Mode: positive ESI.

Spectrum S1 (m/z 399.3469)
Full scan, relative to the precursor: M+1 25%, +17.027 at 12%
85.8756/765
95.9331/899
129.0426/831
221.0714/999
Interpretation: Ion formula probably C24H47O4+. Some main peaks are unassigned, so the spectrum may be mixed. RT 7 s.

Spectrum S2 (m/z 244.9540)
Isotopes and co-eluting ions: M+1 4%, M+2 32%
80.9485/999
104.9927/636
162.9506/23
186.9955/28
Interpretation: Reads as inorganic or metal-containing ion. (p = 0.80). RT 14 s.

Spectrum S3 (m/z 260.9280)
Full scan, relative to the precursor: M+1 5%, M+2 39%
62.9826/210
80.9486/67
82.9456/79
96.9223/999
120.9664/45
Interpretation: Reads as inorganic or metal-containing ion. (p = 0.80). RT 19 s.

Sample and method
Source: Homo sapiens
Acquired on: Thermo Scientific Q Exactive Orbitrap
Treatment: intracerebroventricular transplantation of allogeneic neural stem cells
Time: run-in start (before transplantation)
Material: cerebrospinal fluid
Clinical group: secondary progressive multiple sclerosis
Method: lipidomics positive mode
Sample metadata: time group: START
Study: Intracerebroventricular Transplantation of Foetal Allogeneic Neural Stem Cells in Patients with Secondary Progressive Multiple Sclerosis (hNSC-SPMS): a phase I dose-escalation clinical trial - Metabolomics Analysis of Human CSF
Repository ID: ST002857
